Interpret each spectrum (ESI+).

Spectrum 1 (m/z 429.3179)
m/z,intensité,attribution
69.0694,100.0,C5H9+
69.0997,8.1,
185.2162,4.9,
429.3217,33.7,C22H46NaO6+ precursor
Annotation?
Ion formula probably C22H46NaO6+. A better scan would help confirm this. RT = 7.5 min

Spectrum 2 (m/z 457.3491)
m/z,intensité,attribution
45.0330,30.8,C2H5O+
45.0683,1.5,
217.0059,9.2,
261.1301,15.5,C10H22NaO6+
409.3253,3.2,C23H46NaO4+
457.3511,100.0,C24H50NaO6+ precursor
Best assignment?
C24H50NaO6+; most likely C24H50O6 as [M+Na]+. No structure assigned. A better scan would help confirm this. RT = 7.5 min.
Possible structures for C24H50O6 [M+Na]+ (probability): CCCCCCCCCCCCCCOCCOCCOCCOCCOCCO 28%; not listed 72%

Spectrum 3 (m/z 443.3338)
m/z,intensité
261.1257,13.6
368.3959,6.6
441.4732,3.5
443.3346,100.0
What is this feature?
Ion formula probably C23H48NaO6+. A better scan would help confirm this. RT = 7.5 min

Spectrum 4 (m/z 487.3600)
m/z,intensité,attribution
88.0734,6.1,
121.0643,7.6,C8H9O+
121.0856,1.6,C5H13O3+
254.8854,3.2,
303.1369,4.0,
305.1584,30.9,C12H26NaO7+
463.8527,3.3,
484.5043,3.0,
484.6955,1.8,
485.0518,5.1,
487.3598,100.0,C25H52NaO7+ precursor
Identity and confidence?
Tentatively CCCCCCCCCCCCCOCCOCCOCCOCCOCCOCCO or a related isomer (C25H52O7, [M+Na]+). A better scan would help confirm this. RT = 7.6 min.
Possible structures for C25H52O7 [M+Na]+ (probability): CCCCCCCCCCCCCOCCOCCOCCOCCOCCOCCO 50%; CC(C)CCCCCCCCCCOCCOCCOCCOCCOCCOCCO 4%; not listed 46%

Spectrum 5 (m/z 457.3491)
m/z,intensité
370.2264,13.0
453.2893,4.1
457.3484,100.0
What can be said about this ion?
Ion formula probably C24H50NaO6+. A better scan would help confirm this. RT = 7.6 min

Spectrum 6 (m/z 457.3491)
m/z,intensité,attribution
85.0638,27.5,C5H9O+
297.7452,1.1,
302.7515,13.2,
457.3520,100.0,C24H50NaO6+ precursor
Identity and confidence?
Tentatively CCCCCCCCCCCCCCOCCOCCOCCOCCOCCO or a related isomer (C24H50O6, [M+Na]+). A better scan would help confirm this. RT = 7.7 min.
Possible structures for C24H50O6 [M+Na]+ (probability): CCCCCCCCCCCCCCOCCOCCOCCOCCOCCO 64%; not listed 36%

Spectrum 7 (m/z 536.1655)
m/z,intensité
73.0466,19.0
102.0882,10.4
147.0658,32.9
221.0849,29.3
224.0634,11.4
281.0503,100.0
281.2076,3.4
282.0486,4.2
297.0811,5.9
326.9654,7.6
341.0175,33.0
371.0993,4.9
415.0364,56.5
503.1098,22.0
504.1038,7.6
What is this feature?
Reads as siloxane background ion. RT = 7.8 min

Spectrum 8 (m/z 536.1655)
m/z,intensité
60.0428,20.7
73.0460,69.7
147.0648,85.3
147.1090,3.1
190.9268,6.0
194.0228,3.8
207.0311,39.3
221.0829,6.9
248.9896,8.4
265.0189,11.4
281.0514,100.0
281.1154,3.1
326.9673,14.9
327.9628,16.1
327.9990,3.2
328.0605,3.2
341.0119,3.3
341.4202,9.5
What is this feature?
Reads as siloxane background ion. RT = 7.8 min

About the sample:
Source: Thapsia garganica
Preparation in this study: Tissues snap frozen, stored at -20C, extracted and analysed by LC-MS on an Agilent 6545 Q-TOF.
Study: Thapsia Chemical Defense
Tags: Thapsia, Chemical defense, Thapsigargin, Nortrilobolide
